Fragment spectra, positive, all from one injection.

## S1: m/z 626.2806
**abundant, over 30%** 341.1092 [C13H17N4O7+] 226.1553 [C11H20N3O2+] 169.1335 [C9H17N2O+]
**less abundant, 5 to 30%** 509.2343 [C22H36N3NaO9+•] 286.1765 [C13H24N3O4+] 284.0881 [C11H14N3O6+] 197.1285 [C10H17N2O2+] 155.0815 [C7H11N2O2+] 155.0451 [C6H7N2O3+] 127.0865 [C6H11N2O+]
Interpretation: Likely formula C29H41N5O9 ([M+Na]+, ion C29H41N5NaO9+). Another ion of the same compound would help confirm this. (p = 0.85). It comes off at 3.0 min.

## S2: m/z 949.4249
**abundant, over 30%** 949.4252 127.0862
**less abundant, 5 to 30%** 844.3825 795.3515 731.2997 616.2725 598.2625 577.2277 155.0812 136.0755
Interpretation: Low-mass fragments fit 136.0755 C8H10NO+. Often a marker: 136.0755 (tyrosine immonium); isomers are possible. It comes off at 3.2 min.

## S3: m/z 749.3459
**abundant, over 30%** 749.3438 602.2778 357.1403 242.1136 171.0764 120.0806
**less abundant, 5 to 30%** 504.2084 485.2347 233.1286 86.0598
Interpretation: Tentative formulas, best first: C32H53N4O16+ 0.14. Low-mass fragments fit 171.0764 C7H11N2O3+, 120.0806 C8H10N+, 86.0598 C4H8NO+. Often a marker: 120.0806 (phenylalanine immonium); isomers are possible. It comes off at 3.2 min.

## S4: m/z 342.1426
**abundant, over 30%** 195.0743 [C7H12N2NaO3+]
**less abundant, 5 to 30%** 342.1429 [precursor] 188.0684 [C9H11NNaO2+] 177.0638 [C7H10N2NaO2+] 116.0706 [C5H10NO2+] 98.0212 [C2H5NNaO2+] 86.0964 [C5H12N+] 70.0651 [C4H8N+]
**low abundance, up to 5%** 199.1808 72.0808
Interpretation: [M+Na]+ of C16H21N3O4; probably Gly-Pro-Phe, NCC(=O)N1CCCC1C(=O)NC(Cc1ccccc1)C(=O)O or a near isomer. Likely class: Polypeptides. Another ion of the same compound would help confirm this. (p = 0.70). It comes off at 3.3 min.

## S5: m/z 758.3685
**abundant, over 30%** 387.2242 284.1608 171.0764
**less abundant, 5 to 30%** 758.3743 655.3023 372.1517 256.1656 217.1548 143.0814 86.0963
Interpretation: Low-mass fragments fit 171.0764 C7H11N2O3+, 143.0814 C6H11N2O2+, 86.0963 C5H12N+. Often a marker: 86.0963 (leucine or isoleucine immonium); isomers are possible. It comes off at 3.2 min.

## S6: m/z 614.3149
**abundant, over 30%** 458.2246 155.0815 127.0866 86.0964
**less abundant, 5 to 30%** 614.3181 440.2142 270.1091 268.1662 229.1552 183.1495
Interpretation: Low-mass fragments fit 155.0815 C7H11N2O2+, 127.0866 C6H11N2O+, 86.0964 C5H12N+. Often a marker: 86.0964 (leucine or isoleucine immonium); isomers are possible. It comes off at 3.2 min.

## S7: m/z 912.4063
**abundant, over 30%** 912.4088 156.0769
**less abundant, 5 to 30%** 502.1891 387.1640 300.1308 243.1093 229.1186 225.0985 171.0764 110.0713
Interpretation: Low-mass fragments fit 171.0764 C7H11N2O3+, 156.0769 C6H10N3O2+, 110.0713 C5H8N3+. Often a marker: 110.0713 (histidine immonium); isomers are possible. It comes off at 3.1 min.

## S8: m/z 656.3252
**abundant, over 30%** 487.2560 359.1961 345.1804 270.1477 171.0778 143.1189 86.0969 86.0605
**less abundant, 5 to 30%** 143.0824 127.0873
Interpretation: Low-mass fragments fit 86.0969 C5H12N+, 86.0605 C4H8NO+. Often a marker: 86.0969 (leucine or isoleucine immonium); isomers are possible. It comes off at 3.3 min.

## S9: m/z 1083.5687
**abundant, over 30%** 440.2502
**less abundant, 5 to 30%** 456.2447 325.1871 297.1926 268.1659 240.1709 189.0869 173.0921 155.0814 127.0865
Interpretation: Low-mass fragments fit 173.0921 C7H13N2O3+, 155.0814 C7H11N2O2+, 127.0865 C6H11N2O+. It comes off at 3.0 min.

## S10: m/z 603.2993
**abundant, over 30%** 472.2184 155.0815 [C7H11N2O2+] 127.0865 [C6H11N2O+]
**less abundant, 5 to 30%** 444.2241 325.1507 318.1447 [C16H20N3O4+] 229.1334 [C14H17N2O+] 171.0765 [C7H11N2O3+] 143.1178 [C7H15N2O+] 86.0600 [C4H8NO+]
Interpretation: Best ion formula, uncertain: C25H43N6O11+. Another ion of the same compound would help confirm this. (p = 0.69). It comes off at 3.0 min.

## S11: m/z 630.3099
**abundant, over 30%** 387.2245 [C17H31N4O6+] 284.1610 171.0765 [C7H11N2O3+] 86.0963 [C5H12N+]
**less abundant, 5 to 30%** 527.2454 [C22H35N6O9+] 256.1658 [C12H22N3O3+] 217.1547 [C10H21N2O3+] 188.1030 [C7H14N3O3+] 143.0814 [C6H11N2O2+] 86.0599 [C4H8NO+]
Interpretation: Best ion formula, uncertain: C26H44N7O11+. (p = 0.59). It comes off at 3.3 min.

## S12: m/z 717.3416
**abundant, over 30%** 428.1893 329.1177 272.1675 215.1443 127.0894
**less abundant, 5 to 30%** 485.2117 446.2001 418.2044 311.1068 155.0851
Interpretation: Low-mass fragments fit 155.0851 C12H11+. It comes off at 2.9 min.

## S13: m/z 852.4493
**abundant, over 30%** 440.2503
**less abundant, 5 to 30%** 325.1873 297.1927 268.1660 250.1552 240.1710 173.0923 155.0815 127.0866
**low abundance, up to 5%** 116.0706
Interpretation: Low-mass fragments fit 173.0923 C7H13N2O3+, 155.0815 C7H11N2O2+, 127.0866 C6H11N2O+. It comes off at 3.0 min.

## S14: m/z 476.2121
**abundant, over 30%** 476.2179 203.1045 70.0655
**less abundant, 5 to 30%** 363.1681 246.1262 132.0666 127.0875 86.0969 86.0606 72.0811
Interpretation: Low-mass fragments fit 86.0969 C5H12N+, 86.0606 C4H8NO+, 72.0811 C4H10N+, 70.0655 C4H8N+. Often a marker: 86.0969 (leucine or isoleucine immonium), 70.0655 (proline immonium); isomers are possible. It comes off at 3.2 min.

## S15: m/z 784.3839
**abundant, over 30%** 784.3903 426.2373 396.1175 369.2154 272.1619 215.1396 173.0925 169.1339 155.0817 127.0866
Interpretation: Low-mass fragments fit 173.0925 C7H13N2O3+, 169.1339 C9H17N2O+, 155.0817 C7H11N2O2+, 127.0866 C6H11N2O+. It comes off at 3.2 min.

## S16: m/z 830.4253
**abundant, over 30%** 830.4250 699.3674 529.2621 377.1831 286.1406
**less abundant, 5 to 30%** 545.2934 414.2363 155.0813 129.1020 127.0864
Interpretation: Low-mass fragments fit 155.0813 C7H11N2O2+, 129.1020 C6H13N2O+, 127.0864 C6H11N2O+. It comes off at 3.2 min.

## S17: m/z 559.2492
**abundant, over 30%** 430.2086 [C21H28N5O5+] 402.2139 357.1771 226.1189 [C10H16N3O3+] 155.0815 [C7H11N2O2+] 132.0655 [C5H10NO3+] 127.0866 [C6H11N2O+]
**less abundant, 5 to 30%** 283.1405 [C12H19N4O4+] 229.1338 [C14H17N2O+] 120.0808 [C8H10N+]
Interpretation: Likely formula C24H36N6O8 ([M+Na]+, ion C24H36N6NaO8+). Another ion of the same compound would help confirm this. (p = 0.82). It comes off at 3.2 min.

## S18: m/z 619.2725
**abundant, over 30%** 155.0815 [C7H11N2O2+] 127.0866 [C6H11N2O+]
**less abundant, 5 to 30%** 619.2714 [precursor] 472.2187 465.1979 [C21H29N4O8+] 325.1507 268.1296 [C12H18N3O4+] 171.0766 [C7H11N2O3+] 120.0808 [C8H10N+] 86.0600 [C4H8NO+]
Interpretation: Best ion formula, uncertain: C28H39N6O10+. (p = 0.59). It comes off at 2.9 min.
Candidates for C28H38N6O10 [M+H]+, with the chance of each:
NCC(=O)N1CCCC1C(=O)N1CCCC1C(=O)NC(Cc1ccc(O)cc1)C(=O)NCC(=O)NC(CCC(=O)O)C(=O)O (in silico) 0.11
not listed 0.89

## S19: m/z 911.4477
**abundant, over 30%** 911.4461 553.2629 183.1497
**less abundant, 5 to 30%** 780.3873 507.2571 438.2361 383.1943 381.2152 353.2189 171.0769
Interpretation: Low-mass fragments fit 171.0769 C7H11N2O3+. It comes off at 3.3 min.

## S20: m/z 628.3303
**abundant, over 30%** 513.2655 [C22H37N6O8+] 400.1828 [C16H26N5O7+] 286.1400 [C12H20N3O5+] 229.1181 [C10H17N2O4+] 187.1074 [C8H15N2O3+] 116.0702 [C5H10NO2+] 86.0961 [C5H12N+]
**less abundant, 5 to 30%** 485.2710 [C21H37N6O7+] 357.2132 127.0863 [C6H11N2O+]
Interpretation: Likely formula C27H45N7O10 ([M+H]+, ion C27H46N7O10+). A better scan would help confirm this. (p = 0.72). It comes off at 3.1 min.

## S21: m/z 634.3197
**abundant, over 30%** 634.3186 [precursor] 242.1138 [C10H16N3O4+]
**less abundant, 5 to 30%** 389.1835 361.1866 341.1825 [C15H25N4O5+] 171.0764 [C7H11N2O3+] 132.0653 [C5H10NO3+] 120.0805 [C8H10N+] 86.0962 [C5H12N+] 86.0597 [C4H8NO+]
Interpretation: Likely formula C29H43N7O9 ([M+H]+, ion C29H44N7O9+). A better scan would help confirm this. (p = 0.90). It comes off at 3.1 min.
Candidates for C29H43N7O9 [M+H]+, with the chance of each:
CC(NC(=O)CNC(=O)C(NC(=O)C(C)NC(=O)CNC(=O)C1CC(O)CN1C(=O)C(N)Cc1ccccc1)C(C)C)C(=O)O (in silico) 0.12
not listed 0.88

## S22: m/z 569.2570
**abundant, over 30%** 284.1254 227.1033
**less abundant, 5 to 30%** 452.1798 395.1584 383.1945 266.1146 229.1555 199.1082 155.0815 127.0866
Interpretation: Low-mass fragments fit 155.0815 C7H11N2O2+, 127.0866 C6H11N2O+. It comes off at 3.1 min.

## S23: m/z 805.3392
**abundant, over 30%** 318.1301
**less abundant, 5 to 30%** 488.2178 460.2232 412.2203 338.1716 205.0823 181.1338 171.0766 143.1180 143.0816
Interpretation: Low-mass fragments fit 171.0766 C7H11N2O3+, 143.1180 C7H15N2O+, 143.0816 C6H11N2O2+. It comes off at 3.1 min.

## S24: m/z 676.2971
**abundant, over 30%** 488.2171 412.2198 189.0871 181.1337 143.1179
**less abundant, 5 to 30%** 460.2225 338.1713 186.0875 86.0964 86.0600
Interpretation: Low-mass fragments fit 143.1179 C7H15N2O+, 86.0964 C5H12N+, 86.0600 C4H8NO+. Often a marker: 86.0964 (leucine or isoleucine immonium); isomers are possible. It comes off at 3.1 min.

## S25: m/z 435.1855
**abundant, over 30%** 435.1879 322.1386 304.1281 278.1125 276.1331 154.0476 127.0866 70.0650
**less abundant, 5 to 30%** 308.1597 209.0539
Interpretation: Low-mass fragments fit 127.0866 C6H11N2O+, 70.0650 C4H8N+. Often a marker: 70.0650 (proline immonium); isomers are possible. It comes off at 3.0 min.

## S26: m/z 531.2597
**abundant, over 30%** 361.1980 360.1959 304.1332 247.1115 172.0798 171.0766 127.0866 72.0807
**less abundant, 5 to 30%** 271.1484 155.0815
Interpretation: Low-mass fragments fit 171.0766 C7H11N2O3+, 155.0815 C7H11N2O2+, 127.0866 C6H11N2O+, 72.0807 C4H10N+. It comes off at 3.2 min.

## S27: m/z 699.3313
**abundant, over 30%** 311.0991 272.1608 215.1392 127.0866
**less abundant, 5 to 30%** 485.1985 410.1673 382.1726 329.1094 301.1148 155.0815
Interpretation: Tentative formulas, best first: C28H51N4O16+ 0.13. Low-mass fragments fit 155.0815 C7H11N2O2+, 127.0866 C6H11N2O+. It comes off at 3.2 min.

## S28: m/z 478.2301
**abundant, over 30%** 274.1404 [C11H20N3O5+] 171.0767 [C7H11N2O3+] 86.0601 [C4H8NO+]
**less abundant, 5 to 30%** 177.1026 [C10H13N2O+] 161.0923 [C6H13N2O3+] 143.0817 [C6H11N2O2+] 120.0809 [C8H10N+]
**low abundance, up to 5%** 129.0660 104.0707 [C4H10NO2+] 68.0495 [C4H6N+]
Interpretation: Best ion formula, uncertain: C22H32N5O7+. (p = 0.61). It comes off at 3.3 min.

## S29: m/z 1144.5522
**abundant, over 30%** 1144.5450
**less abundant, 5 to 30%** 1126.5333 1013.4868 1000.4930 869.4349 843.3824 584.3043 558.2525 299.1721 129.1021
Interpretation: Low-mass fragments fit 129.1021 C6H13N2O+. It comes off at 3.0 min.

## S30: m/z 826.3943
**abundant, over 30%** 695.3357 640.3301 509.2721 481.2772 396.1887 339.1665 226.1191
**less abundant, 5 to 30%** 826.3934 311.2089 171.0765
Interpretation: Low-mass fragments fit 171.0765 C7H11N2O3+. It comes off at 3.1 min.

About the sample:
Source: Burkholderia
Mass spectrometer: Orbitrap ID-X
Sample metadata: extract: methanol pellet extraction; medium: 2S4G; method: Orbitrap ID-X LC-MS/MS
Project: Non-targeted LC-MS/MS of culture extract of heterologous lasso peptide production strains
